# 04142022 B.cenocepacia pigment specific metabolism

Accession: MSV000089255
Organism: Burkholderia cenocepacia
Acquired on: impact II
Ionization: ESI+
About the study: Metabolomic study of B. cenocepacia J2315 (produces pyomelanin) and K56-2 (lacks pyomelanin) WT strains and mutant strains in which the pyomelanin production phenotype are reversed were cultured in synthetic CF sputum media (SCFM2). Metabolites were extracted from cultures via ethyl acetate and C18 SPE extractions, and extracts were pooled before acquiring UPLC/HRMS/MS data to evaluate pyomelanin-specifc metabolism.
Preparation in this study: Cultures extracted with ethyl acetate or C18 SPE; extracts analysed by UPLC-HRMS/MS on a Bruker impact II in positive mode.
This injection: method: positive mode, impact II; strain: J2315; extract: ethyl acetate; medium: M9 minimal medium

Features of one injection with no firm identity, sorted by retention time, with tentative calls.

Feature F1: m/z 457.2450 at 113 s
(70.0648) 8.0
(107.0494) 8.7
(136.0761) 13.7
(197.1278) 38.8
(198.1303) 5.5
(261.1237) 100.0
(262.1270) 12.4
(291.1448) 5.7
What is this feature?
Tentatively Mabetailiamide, CC(C)C1NC(=O)C2CCCN2C(=O)C(Cc2ccc(O)cc2)NC(=O)C2CCCN2C1=O or a related isomer (C24H32N4O5, [M+H]+). Class: Carboxylic acids and derivatives.
Ranked candidates for C24H32N4O5 [M+H]+: Mabetailiamide, CC(C)C1NC(=O)C2CCCN2C(=O)C(Cc2ccc(O)cc2)NC(=O)C2CCCN2C1=O: 60%; not listed: 40%
Assigned peaks: 70.0648 = C4H8N+; 107.0494 = C7H7O+; 136.0761 = C8H10NO+; 197.1278 = C10H17N2O2+; 261.1237 = C14H17N2O3+; 291.1448 = C14H19N4O3+

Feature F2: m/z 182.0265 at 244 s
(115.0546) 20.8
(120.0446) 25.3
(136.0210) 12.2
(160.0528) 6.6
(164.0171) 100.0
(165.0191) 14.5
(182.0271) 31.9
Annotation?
Precursor loses H2O to 164.0171, CH2O2 to 136.0210. Ranked ion formulas (unconfirmed): C8H8NO2S+, score 0.75. The first would be C8H7NO2S as [M+H]+. Under C8H8NO2S+: peaks explained: 164.0171 C8H6NOS+, 136.0210 C7H6NS+, 120.0446 C7H6NO+. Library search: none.

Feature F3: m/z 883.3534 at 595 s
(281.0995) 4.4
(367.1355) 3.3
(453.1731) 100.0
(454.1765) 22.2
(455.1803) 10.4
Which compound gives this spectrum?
Likely formula C20H30O10 ([2M+Na]+, ion C40H60NaO20+). Another ion of the same compound would help confirm this.
Assigned peaks: 281.0995 = C12H18NaO6+

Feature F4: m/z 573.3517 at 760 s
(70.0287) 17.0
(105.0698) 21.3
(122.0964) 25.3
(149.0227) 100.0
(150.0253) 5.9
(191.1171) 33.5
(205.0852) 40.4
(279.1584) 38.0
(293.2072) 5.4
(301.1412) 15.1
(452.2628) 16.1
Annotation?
Tentative composition C32H49N2O7+.
Assigned peaks: 70.0287 = C3H4NO+; 105.0698 = C8H9+; 122.0964 = C8H12N+; 149.0227 = C8H5O3+; 191.1171 = C11H15N2O+; 205.0852 = C12H13O3+; 279.1584 = C16H23O4+; 293.2072 = C13H29N2O5+; 452.2628 = C24H38NO7+

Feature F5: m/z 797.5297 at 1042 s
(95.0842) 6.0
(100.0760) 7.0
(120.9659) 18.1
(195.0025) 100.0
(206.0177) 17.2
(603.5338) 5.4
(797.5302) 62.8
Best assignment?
Tentative composition C42H79NaO10P+.
Assigned peaks: 195.0025 = C3H9NaO6P+; 603.5338 = C39H71O4+; 797.5302 = C42H79NaO10P+ (precursor)

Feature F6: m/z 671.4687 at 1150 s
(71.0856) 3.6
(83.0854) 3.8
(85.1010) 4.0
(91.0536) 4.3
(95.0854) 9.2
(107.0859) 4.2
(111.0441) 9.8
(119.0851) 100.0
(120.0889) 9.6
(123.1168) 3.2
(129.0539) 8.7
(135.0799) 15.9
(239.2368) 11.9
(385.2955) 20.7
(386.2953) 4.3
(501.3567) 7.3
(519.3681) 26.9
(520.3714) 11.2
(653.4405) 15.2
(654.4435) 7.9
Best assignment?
Tentative composition C40H64NO7+. What was isolated is the M+1 isotope of that ion.

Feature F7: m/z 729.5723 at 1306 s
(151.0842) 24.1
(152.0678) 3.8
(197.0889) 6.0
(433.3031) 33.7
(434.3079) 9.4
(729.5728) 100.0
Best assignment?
Likely formula C42H78N2O6 ([M+Na]+, ion C42H78N2NaO6+). Class: Carboxylic acids and derivatives.
Assigned peaks: 151.0842 = C6H12N2NaO+; 152.0678 = C6H11NNaO2+; 197.0889 = C7H14N2NaO3+; 433.3031 = C23H42N2NaO4+; 729.5728 = C42H78N2NaO6+ (precursor)

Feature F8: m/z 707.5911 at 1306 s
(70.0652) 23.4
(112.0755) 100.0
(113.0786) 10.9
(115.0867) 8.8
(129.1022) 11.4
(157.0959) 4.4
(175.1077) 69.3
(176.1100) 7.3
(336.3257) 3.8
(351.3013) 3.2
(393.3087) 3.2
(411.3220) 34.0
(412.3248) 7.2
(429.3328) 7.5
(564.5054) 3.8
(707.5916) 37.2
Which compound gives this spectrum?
Likely formula C42H78N2O6 ([M+H]+, ion C42H79N2O6+).
Assigned peaks: 70.0652 = C4H8N+; 112.0755 = C6H10NO+; 115.0867 = C5H11N2O+; 129.1022 = C6H13N2O+; 157.0959 = C7H13N2O2+; 175.1077 = C7H15N2O3+; 411.3220 = C23H43N2O4+; 429.3328 = C23H45N2O5+; 707.5916 = C42H79N2O6+ (precursor)
